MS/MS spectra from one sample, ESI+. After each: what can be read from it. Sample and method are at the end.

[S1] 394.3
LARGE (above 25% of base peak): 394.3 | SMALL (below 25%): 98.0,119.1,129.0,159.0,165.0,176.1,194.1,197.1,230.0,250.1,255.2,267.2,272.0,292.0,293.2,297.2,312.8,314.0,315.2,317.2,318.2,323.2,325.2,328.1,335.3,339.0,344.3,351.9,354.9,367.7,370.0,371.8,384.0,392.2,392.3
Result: Tentative composition C22H45NNaO3+. Another ion of the same compound would help confirm this. Retention time: 6.1 min.

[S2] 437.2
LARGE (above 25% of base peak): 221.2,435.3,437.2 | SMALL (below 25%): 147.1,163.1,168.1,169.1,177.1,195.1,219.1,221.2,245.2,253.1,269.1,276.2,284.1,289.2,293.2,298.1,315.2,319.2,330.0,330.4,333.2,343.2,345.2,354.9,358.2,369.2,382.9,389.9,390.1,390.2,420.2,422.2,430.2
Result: Tentative composition C24H30NaO6+. Another ion of the same compound would help confirm this. Retention time: 3.9 min.

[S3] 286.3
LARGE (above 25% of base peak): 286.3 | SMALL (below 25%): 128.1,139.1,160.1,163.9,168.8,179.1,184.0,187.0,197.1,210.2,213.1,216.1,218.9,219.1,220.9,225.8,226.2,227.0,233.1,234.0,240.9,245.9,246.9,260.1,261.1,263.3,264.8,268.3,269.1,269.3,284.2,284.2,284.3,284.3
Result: Tentative composition C18H40NO+. This scan alone may not settle the call. Retention time: 7.8 min.

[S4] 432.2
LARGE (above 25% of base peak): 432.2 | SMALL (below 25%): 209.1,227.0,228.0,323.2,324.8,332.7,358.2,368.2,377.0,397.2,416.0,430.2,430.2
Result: Tentative composition C23H36ClNNaO3+. Another ion of the same compound would help confirm this. Retention time: 6.3 min.

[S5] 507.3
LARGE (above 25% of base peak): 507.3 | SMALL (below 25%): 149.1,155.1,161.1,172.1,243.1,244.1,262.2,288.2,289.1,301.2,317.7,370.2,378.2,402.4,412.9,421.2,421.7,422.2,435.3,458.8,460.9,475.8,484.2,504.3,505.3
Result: Tentative composition C29H47O7+. This scan alone may not settle the call. Retention time: 6.5 min.

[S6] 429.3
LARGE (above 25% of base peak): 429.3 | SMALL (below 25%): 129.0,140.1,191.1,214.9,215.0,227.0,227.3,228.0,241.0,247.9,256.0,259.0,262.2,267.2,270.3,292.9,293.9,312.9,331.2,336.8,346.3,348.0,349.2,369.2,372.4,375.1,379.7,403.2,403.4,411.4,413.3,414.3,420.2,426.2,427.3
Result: Tentative composition C22H46NaO6+. Another ion of the same compound would help confirm this. Retention time: 6.8 min.

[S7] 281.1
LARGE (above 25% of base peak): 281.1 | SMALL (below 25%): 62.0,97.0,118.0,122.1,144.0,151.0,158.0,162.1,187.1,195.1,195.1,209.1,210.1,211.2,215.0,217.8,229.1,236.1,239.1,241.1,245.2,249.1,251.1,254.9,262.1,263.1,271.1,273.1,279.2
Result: Tentative composition C15H21O5+. This scan alone may not settle the call. Retention time: 3.1 min.

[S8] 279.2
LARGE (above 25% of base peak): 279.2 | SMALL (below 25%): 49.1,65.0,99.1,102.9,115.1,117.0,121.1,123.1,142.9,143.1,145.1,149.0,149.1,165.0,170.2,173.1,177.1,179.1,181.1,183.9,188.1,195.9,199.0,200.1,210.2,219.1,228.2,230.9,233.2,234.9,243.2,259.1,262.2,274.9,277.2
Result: Tentative composition C17H27O3+. This scan alone may not settle the call. Retention time: 6.7 min.

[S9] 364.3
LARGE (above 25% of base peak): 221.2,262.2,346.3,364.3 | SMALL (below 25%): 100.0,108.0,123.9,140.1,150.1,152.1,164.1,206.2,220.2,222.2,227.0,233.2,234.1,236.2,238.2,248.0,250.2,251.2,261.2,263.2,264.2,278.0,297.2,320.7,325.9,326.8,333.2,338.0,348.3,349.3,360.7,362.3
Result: Tentative composition C22H38NO3+. Retention time: 6.4 min.

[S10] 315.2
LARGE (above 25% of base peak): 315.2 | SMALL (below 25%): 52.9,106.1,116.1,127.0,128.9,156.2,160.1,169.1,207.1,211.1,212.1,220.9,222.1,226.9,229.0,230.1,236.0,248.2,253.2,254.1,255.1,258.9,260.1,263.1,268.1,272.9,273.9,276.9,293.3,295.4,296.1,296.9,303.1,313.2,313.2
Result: Tentative composition C20H27O3+. This scan alone may not settle the call. Retention time: 5.4 min.

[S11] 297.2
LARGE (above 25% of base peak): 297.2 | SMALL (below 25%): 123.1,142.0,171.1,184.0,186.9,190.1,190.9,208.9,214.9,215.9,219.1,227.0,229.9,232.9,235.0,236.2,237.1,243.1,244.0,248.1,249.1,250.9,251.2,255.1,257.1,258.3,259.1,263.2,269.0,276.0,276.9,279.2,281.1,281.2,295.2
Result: Tentative composition C18H33O3+. This scan alone may not settle the call. Retention time: 6.9 min.

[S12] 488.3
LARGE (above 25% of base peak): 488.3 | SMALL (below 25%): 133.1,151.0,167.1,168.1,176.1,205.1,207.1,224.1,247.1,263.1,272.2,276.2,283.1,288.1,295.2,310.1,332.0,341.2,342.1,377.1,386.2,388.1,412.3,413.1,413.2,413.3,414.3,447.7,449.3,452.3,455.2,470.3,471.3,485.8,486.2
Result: Tentative composition C26H43NNaO6+. This scan alone may not settle the call. Retention time: 3.1 min.

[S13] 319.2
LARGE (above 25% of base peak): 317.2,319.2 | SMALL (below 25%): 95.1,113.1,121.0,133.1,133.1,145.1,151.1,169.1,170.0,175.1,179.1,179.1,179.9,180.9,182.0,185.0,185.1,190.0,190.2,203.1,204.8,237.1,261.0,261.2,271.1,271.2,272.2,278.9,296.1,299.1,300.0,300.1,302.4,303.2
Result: Tentative composition C20H31O3+. This scan alone may not settle the call. Retention time: 6.5 min.

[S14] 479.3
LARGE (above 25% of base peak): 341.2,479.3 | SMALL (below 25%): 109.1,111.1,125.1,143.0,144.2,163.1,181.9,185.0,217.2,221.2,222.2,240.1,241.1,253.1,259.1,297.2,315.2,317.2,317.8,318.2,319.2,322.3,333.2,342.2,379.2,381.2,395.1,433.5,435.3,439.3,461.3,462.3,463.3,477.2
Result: Likely formula C24H40O8 ([M+Na]+, ion C24H40NaO8+). Retention time: 6.7 min.

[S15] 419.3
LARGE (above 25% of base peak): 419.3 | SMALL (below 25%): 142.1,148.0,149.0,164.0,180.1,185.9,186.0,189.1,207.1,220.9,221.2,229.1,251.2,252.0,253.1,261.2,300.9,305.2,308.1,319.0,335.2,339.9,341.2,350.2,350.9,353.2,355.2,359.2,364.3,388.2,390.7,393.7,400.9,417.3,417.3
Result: Tentative composition C23H40NaO5+. Another ion of the same compound would help confirm this. Retention time: 6.5 min.

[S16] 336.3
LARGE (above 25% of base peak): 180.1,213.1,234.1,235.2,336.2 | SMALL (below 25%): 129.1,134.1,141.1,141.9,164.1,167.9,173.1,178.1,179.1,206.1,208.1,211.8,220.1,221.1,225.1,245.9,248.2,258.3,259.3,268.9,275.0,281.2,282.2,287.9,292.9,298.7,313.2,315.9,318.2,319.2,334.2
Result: Tentative composition C20H34NO3+. Retention time: 5.2 min.

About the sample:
Organism or sample type: Cyanobacteria
Mass spectrometer: maXis
Preparation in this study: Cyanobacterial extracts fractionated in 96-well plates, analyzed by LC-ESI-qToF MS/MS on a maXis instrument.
Method: LC-ESI-qToF MS/MS, maXis
Data set: Cyanobacteria
